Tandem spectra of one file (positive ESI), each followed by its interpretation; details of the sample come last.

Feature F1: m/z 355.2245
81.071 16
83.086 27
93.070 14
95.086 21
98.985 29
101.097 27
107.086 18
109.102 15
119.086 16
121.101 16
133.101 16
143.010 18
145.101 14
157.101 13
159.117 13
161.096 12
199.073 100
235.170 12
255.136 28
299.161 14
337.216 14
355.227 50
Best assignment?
Ion formula probably C23H31O3+. It comes off at 617 s.
Peak assignments: 81.071 C6H9+; 83.086 C6H11+; 93.070 C7H9+; 95.086 C7H11+; 101.097 C6H13O+; 107.086 C8H11+; 109.102 C8H13+; 119.086 C9H11+; 157.101 C12H13+ loss of C11H18O3; 235.170 C15H23O2+ loss of C8H8O; 337.216 C23H29O2+ loss of H2O; 355.227 precursor

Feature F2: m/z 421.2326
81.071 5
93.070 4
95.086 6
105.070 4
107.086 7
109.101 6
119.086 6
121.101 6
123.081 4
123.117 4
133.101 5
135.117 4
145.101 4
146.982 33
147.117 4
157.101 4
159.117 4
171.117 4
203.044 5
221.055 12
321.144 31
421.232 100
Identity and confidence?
Likely Tri(butoxyethyl)phosphate, CCCCOCCOP(=O)(OCCOCCCC)OCCOCCCC (C18H39O7P, [M+Na]+). Class: Organic phosphoric acids and derivatives. It comes off at 620 s.
Peak assignments: 81.071 C6H9+; 93.070 C7H9+; 95.086 C7H11+; 105.070 C8H9+; 107.086 C8H11+; 109.101 C8H13+; 119.086 C9H11+; 123.117 C9H15+; 135.117 C10H15+; 146.982 C2H5NaO4P+; 147.117 C11H15+; 157.101 C12H13+; 171.117 C13H15+; 203.044 C6H13NaO4P+; 221.055 C6H15NaO5P+; 321.144 C12H27NaO6P+ loss of C6H12O; 421.232 precursor
Chance of each structure for C18H39O7P [M+Na]+: Tri(butoxyethyl)phosphate, CCCCOCCOP(=O)(OCCOCCCC)OCCOCCCC 78%; tris(6-hydroxyhexyl) phosphate, O=P(OCCCCCCO)(OCCCCCCO)OCCCCCCO 7%; tris[2-(2-methylpropoxy)ethyl] phosphate, CC(C)COCCOP(=O)(OCCOCC(C)C)OCCOCC(C)C 5%; none of these 10%

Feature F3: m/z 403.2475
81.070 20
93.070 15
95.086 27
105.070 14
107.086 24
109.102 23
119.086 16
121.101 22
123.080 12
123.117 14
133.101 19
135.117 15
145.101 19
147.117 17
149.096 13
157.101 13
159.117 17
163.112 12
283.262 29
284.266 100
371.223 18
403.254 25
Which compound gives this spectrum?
C24H35O5+; most likely C24H34O5 as [M+H]+. No structure assigned. It comes off at 624 s.
Peak assignments: 81.070 C6H9+; 93.070 C7H9+; 95.086 C7H11+; 105.070 C8H9+; 107.086 C8H11+; 109.102 C8H13+; 119.086 C9H11+; 123.117 C9H15+; 135.117 C10H15+; 147.117 C11H15+; 157.101 C12H13+; 163.112 C11H15O+; 371.223 C23H31O4+ loss of CH4O

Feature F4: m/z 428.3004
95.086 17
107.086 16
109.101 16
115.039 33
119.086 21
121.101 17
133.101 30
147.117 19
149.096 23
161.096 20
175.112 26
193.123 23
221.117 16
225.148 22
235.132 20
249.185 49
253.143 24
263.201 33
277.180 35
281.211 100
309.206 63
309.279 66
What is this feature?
C23H42NO6+; most likely C23H38O6 as [M+NH4]+. No structure assigned. It comes off at 633 s.
Peak assignments: 95.086 C7H11+; 107.086 C8H11+; 109.101 C8H13+; 115.039 C5H7O3+; 119.086 C9H11+; 147.117 C11H15+; 175.112 C12H15O+; 193.123 C12H17O2+; 221.117 C13H17O3+; 225.148 C13H21O3+; 235.132 C14H19O3+ loss of C9H23NO3; 249.185 C16H25O2+ loss of C7H17NO4; 253.143 C14H21O4+ loss of C9H21NO2; 263.201 C17H27O2+ loss of C6H15NO4; 281.211 C17H29O3+ loss of C6H13NO3; 309.206 C18H29O4+ loss of C5H13NO2; 309.279 C20H37O2+ loss of C3H5NO4

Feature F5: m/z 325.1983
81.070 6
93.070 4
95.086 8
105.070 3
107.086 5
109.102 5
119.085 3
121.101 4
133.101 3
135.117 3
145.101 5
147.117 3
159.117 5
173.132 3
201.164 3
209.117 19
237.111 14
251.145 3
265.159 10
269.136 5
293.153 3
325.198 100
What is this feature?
Ion formula probably C16H30NaO5+. This scan alone may not settle the call. It comes off at 641 s.
Peak assignments: 81.070 C6H9+; 93.070 C7H9+; 95.086 C7H11+; 105.070 C8H9+; 107.086 C8H11+; 109.102 C8H13+; 119.085 C9H11+; 135.117 C10H15+ loss of C6H15NaO5; 147.117 C11H15+ loss of C5H15NaO5; 173.132 C13H17+ loss of C3H13NaO5; 201.164 C15H21+ loss of CH9NaO5; 269.136 C12H22NaO5+ loss of C4H8; 325.198 precursor

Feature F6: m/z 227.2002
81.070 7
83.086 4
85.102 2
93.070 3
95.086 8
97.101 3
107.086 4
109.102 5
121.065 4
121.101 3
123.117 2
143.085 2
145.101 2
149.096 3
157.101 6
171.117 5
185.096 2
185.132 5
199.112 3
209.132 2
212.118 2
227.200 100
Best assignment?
Ion formula probably C14H27O2+. It comes off at 642 s.

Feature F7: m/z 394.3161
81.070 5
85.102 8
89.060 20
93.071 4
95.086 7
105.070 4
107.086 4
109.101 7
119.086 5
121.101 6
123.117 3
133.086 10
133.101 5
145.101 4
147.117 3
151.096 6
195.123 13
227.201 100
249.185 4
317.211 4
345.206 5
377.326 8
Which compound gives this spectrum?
The ion is C20H44NO6+. Much of the strong signal is not assigned to this ion. It comes off at 644 s.

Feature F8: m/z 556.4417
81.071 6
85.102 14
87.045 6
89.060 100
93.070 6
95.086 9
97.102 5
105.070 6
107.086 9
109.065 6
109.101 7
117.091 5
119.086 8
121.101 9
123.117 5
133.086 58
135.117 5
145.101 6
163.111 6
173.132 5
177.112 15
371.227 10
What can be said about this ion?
C28H62NO9+; most likely C28H58O9 as [M+NH4]+. No structure assigned. Class: Organooxygen compounds. It comes off at 645 s.
Peak assignments: 81.071 C6H9+; 85.102 C6H13+; 87.045 C4H7O2+; 89.060 C4H9O2+; 93.070 C7H9+; 95.086 C7H11+; 97.102 C7H13+; 105.070 C8H9+; 107.086 C8H11+; 109.065 C7H9O+; 109.101 C8H13+; 117.091 C6H13O2+; 119.086 C9H11+; 123.117 C9H15+; 135.117 C10H15+; 163.111 C11H15O+; 173.132 C13H17+; 177.112 C8H17O4+; 371.227 C16H35O9+ loss of C12H27N
Chance of each structure for C28H58O9 [M+NH4]+: Octaethylene glycol monododecyl ether, CCCCCCCCCCCCOCCOCCOCCOCCOCCOCCOCCOCCO 50%; none of these 50%

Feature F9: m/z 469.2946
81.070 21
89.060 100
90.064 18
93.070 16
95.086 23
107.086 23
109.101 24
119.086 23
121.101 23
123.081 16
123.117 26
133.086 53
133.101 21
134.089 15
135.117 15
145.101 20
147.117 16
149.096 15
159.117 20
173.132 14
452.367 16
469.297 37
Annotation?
Ion formula probably C29H41O5+. It comes off at 645 s.
Peak assignments: 81.070 C6H9+; 93.070 C7H9+; 95.086 C7H11+; 107.086 C8H11+; 109.101 C8H13+; 119.086 C9H11+; 123.117 C9H15+; 135.117 C10H15+; 147.117 C11H15+; 173.132 C13H17+; 469.297 precursor

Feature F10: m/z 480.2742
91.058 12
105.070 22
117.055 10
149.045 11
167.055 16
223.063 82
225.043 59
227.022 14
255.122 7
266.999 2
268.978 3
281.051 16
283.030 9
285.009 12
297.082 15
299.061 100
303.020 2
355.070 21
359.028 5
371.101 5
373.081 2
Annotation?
Fragments with one fitting formula: 149.045 C5H9O5+, 117.055 C5H9O3+, 105.070 C8H9+. It comes off at 646 s.

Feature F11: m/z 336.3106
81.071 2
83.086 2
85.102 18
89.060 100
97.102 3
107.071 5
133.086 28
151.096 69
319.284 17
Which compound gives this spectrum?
[M+NH4]+ of C18H38O4; probably Triethylene Glycol Monododecyl Ether, CCCCCCCCCCCCOCCOCCOCCO or a near isomer. Class: Organooxygen compounds. It comes off at 647 s.
Peak assignments: 85.102 C6H13+; 107.071 C4H11O3+; 151.096 C6H15O4+ loss of C12H27N; 319.284 C18H39O4+ loss of NH3
Chance of each structure for C18H38O4 [M+NH4]+: Triethylene Glycol Monododecyl Ether, CCCCCCCCCCCCOCCOCCOCCO 72%; 2-[2-[2-(10-methylundecoxy)ethoxy]ethoxy]ethanol, CC(C)CCCCCCCCCOCCOCCOCCO 6%; 2-[2-[2-(3-methylundecoxy)ethoxy]ethoxy]ethanol, CCCCCCCCC(C)CCOCCOCCOCCO 5%; 2-[2-[2-(9-methylundecoxy)ethoxy]ethoxy]ethanol, CCC(C)CCCCCCCCOCCOCCOCCO 4%; 2-[2-[2-(5-methylundecoxy)ethoxy]ethoxy]ethanol, CCCCCCC(C)CCCCOCCOCCOCCO 3%; none of these 10%

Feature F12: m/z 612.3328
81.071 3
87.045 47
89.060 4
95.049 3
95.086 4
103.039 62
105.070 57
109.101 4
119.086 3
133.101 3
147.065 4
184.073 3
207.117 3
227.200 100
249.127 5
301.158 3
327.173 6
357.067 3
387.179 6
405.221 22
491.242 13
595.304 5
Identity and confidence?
Fragments with one fitting formula: 105.070 C8H9+, 103.039 C4H7O3+, 87.045 C4H7O2+. Candidate ion formulas, none certain: C38H46NO6+ (score 0.17, explains 89%). It comes off at 647 s.

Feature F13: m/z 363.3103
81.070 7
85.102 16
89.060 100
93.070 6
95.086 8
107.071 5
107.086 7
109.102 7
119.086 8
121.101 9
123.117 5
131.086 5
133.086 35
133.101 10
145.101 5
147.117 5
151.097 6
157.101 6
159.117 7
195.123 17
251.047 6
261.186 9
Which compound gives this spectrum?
[M+H]+ of C20H42O5; a weak lead is 3,6,9,12-Tetraoxatetracosan-1-ol, CCCCCCCCCCCCOCCOCCOCCOCCO or something close to it. Class: Organooxygen compounds. It comes off at 649 s.
Peak assignments: 81.070 C6H9+; 85.102 C6H13+; 93.070 C7H9+; 95.086 C7H11+; 107.071 C4H11O3+; 107.086 C8H11+; 109.102 C8H13+; 119.086 C9H11+; 123.117 C9H15+; 131.086 C10H11+; 147.117 C11H15+; 151.097 C6H15O4+; 195.123 C8H19O5+ loss of C12H24
Chance of each structure for C20H42O5 [M+H]+: 3,6,9,12-Tetraoxatetracosan-1-ol, CCCCCCCCCCCCOCCOCCOCCOCCO 29%; 2-[2-[2-[2-(3-methylundecoxy)ethoxy]ethoxy]ethoxy]ethanol, CCCCCCCCC(C)CCOCCOCCOCCOCCO 3%; none of these 68%

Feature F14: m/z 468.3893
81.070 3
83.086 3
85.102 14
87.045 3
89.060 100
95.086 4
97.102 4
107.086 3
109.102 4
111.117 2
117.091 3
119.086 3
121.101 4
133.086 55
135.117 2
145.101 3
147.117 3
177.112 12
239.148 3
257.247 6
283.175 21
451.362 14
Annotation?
C24H54NO7+; most likely C24H50O7 as [M+NH4]+. No structure assigned. Class: Organooxygen compounds. It comes off at 650 s.
Peak assignments: 85.102 C6H13+; 95.086 C7H11+; 109.102 C8H13+; 257.247 C16H33O2+; 283.175 C12H27O7+ loss of C12H27N
Chance of each structure for C24H50O7 [M+NH4]+: Hexaethylene glycol monododecyl ether, CCCCCCCCCCCCOCCOCCOCCOCCOCCOCCO 38%; CCCCCCCCCCC(C)OCCOCCOCCOCCOCCOCCO (in silico) 5%; none of these 57%

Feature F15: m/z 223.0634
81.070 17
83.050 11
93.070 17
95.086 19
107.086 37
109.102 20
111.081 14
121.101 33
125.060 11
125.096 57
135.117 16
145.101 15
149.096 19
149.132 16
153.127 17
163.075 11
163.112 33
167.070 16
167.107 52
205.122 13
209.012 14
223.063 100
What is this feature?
Fragments with one fitting formula: 125.096 C8H13O+, 111.081 C7H11O+, 107.086 C8H11+, 95.086 C7H11+, 93.070 C7H9+, 81.070 C6H9+. It comes off at 650 s.

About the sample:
Source given for the study: environmental samples
MS platform: Q Exactive
Preparation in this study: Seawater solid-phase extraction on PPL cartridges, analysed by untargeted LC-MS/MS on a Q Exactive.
Extract: PPL solid-phase extraction
Material: coastal sea water DOM
Study: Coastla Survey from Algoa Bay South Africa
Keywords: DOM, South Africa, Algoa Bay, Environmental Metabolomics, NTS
